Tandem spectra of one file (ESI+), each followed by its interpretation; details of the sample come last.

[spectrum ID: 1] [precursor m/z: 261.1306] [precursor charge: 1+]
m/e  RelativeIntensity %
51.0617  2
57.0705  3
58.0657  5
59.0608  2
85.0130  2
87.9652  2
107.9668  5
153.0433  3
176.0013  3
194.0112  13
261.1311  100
Unassigned. Retention 21.3 min.

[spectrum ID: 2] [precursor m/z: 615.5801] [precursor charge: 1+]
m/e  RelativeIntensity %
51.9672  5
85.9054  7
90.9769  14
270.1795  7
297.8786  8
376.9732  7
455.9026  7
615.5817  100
Reads as inorganic or metal-containing ion. (p = 0.65). Retention 21.3 min.

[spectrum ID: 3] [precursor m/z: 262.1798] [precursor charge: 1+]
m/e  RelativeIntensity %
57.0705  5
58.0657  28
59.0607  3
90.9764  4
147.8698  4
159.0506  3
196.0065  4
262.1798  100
Tentative composition C16H24NO2+. A better scan would help confirm this. (p = 0.87). Retention 21.3 min.
Candidates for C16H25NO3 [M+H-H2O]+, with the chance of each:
  Axomadol, COc1cccc(C2(O)CC(O)CCC2CN(C)C)c1 (0.30)
  something else (0.70)
Annotated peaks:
  57.0705 C4H9+
  58.0657 C3H8N+
  262.1798 precursor

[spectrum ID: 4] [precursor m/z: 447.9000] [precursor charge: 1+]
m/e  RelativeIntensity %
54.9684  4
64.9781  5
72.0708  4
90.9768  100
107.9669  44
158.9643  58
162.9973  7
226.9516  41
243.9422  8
Reads as inorganic or metal-containing ion. (p = 0.80). Retention 21.3 min.

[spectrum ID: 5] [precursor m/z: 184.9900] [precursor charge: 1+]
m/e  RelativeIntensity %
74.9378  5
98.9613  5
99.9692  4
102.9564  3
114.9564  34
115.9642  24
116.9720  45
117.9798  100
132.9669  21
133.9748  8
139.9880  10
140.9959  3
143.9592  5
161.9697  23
Reads as inorganic or metal-containing ion. (p = 0.80). Retention 21.3 min.

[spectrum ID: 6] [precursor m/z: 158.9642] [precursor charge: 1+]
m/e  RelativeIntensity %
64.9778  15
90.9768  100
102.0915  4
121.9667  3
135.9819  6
Reads as inorganic or metal-containing ion. (p = 0.80). Retention 21.3 min.

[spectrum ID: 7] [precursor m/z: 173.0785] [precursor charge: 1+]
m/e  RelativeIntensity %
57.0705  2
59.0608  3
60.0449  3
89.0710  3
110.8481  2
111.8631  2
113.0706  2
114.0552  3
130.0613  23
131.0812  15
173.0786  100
Not annotated. Retention 21.2 min.

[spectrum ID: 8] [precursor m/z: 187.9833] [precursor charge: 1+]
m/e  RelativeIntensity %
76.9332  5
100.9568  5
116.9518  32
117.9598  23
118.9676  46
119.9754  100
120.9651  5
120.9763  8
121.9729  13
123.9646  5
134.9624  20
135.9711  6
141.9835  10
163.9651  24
Reads as inorganic or metal-containing ion. (p = 0.80). Retention 21.3 min.

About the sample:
Mass spectrometer: Q-Exactive plus
Dose: 0.1 relative concentration
Material: NIST standard mixture
Run type: standard
Method: MS1 resolution 35K, TOP4
Study: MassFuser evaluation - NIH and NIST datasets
